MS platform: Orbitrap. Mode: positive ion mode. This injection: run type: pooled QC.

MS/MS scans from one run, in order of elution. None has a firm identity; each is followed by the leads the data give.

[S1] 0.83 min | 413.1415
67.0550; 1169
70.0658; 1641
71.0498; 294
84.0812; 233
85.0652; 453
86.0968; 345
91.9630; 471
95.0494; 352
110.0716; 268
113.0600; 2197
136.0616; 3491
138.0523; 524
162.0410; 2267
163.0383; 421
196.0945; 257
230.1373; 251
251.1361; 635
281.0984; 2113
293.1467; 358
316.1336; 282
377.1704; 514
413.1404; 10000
Mass differences fit C5H8O4 to 281.0984. [M+H]+ of C15H20N6O8; best candidate, uncertain: N6-Threonylcarbamoyladenosine, CC(O)C(NC(=O)Nc1ncnc2c1ncn2C1OC(CO)C(O)C1O)C(=O)O. Class: Purine nucleosides. Confidence 0.59.
Ranked candidates for C15H20N6O8 [M+H]+: N6-Threonylcarbamoyladenosine, CC(O)C(NC(=O)Nc1ncnc2c1ncn2C1OC(CO)C(O)C1O)C(=O)O: 59%; CC(O)C(N)C(=O)OC(=O)Nc1ncnc2c1ncn2C1OC(CO)C(O)C1O: 6%; CC(O)C(NC(=O)Nc1ncnc2nc[nH]c12)C(=O)OC1OC(CO)C(O)C1O: 4%; something else: 31%

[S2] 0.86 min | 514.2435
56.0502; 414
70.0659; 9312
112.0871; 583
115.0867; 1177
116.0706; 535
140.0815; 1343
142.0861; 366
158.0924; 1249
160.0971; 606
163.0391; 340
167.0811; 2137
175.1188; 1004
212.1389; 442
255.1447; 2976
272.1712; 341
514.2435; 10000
Small ions: 160.0971 C7H14NO3+, 158.0924 C6H12N3O2+, 140.0815 C6H10N3O+, 115.0867 C5H11N2O+, 70.0659 C4H8N+. Possible markers: 70.0659 (proline immonium). No formula scored well. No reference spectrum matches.

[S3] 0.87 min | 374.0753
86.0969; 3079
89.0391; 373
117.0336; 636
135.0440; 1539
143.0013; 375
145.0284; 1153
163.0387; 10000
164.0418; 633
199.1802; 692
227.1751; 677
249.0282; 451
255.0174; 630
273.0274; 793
Small ions: 86.0969 C5H12N+. Possible markers: 86.0969 (leucine or isoleucine immonium). Ranked ion formulas (unconfirmed): C11H20NO11S+ (80% of fragment height); C13H17N3O8P+ (77% of fragment height). Top candidate: [M+H]+ of C11H19NO11S. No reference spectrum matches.

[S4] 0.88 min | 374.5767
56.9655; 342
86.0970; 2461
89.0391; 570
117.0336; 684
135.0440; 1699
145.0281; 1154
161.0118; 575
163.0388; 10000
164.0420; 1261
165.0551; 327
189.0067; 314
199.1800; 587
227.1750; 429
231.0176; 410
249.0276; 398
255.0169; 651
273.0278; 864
Small ions: 89.0391 C7H5+, 86.0970 C5H12N+. Possible markers: 86.0970 (leucine or isoleucine immonium). No formula scored well. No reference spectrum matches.

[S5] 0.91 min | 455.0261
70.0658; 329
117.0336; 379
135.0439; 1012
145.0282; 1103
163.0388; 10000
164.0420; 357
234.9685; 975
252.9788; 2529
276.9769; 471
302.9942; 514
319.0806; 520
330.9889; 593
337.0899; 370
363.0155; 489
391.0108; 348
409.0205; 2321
Mass differences fit CH2O2 to 409.0205. Ranked ion formulas (unconfirmed): C12H16N4O11PS+ (94% of fragment height). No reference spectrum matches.

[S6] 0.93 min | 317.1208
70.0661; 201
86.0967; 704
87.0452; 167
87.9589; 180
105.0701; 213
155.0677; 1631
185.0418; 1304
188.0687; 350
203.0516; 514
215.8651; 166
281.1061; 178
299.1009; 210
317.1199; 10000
Mass differences fit C6H10O5 to 155.0677. Small ions: 105.0701 C8H9+, 86.0967 C5H12N+. Possible markers: 86.0967 (leucine or isoleucine immonium). No formula scored well. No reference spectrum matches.

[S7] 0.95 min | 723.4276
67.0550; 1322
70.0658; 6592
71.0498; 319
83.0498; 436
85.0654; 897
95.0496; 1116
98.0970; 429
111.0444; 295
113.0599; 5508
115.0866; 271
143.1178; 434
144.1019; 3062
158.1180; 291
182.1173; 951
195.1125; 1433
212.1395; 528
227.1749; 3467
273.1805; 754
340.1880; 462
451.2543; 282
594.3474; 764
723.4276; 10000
C35H59N6O10+; most likely C35H58N6O10 as [M+H]+. No structure assigned. Confidence 0.75.
Ranked candidates for C35H58N6O10 [M+H]+: CC(=CC(=O)NCCCC(C(=O)OCCC(C)=CC(=O)NCCCC1N=C(O)C(CCCN(O)C(=O)C=C(C)CCO)N=C1O)N(C)C)CCO (in silico): 12%; CC(=CC(=O)NCCCC1N=C(O)C(CCCNC(=O)C=C(C)CCOC(=O)C(CCCN(O)C(=O)C=C(C)CCO)N(C)C)N=C1O)CCO (in silico): 3%; something else: 85%

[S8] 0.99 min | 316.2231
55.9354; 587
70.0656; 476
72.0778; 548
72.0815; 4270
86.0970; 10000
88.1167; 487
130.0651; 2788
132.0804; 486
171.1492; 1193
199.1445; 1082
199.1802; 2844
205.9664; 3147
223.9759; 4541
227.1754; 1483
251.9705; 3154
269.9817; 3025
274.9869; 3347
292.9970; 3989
Tentative composition C15H30N3O4+. This scan alone may not settle the call. Confidence 0.84.
Ranked candidates for C15H29N3O4 [M+H]+: Ile-Ile-Ala, CCC(C)C(N)C(=O)NC(C(=O)NC(C)C(=O)O)C(C)CC: 9%; Leu-Ile-Ala, CCC(C)C(NC(=O)C(N)CC(C)C)C(=O)NC(C)C(=O)O: 7%; Leu-Leu-Ala, CC(C)CC(N)C(=O)NC(CC(C)C)C(=O)NC(C)C(=O)O: 5%; Ile-Leu-Ala, CCC(C)C(N)C(=O)NC(CC(C)C)C(=O)NC(C)C(=O)O: 4%; something else: 75%
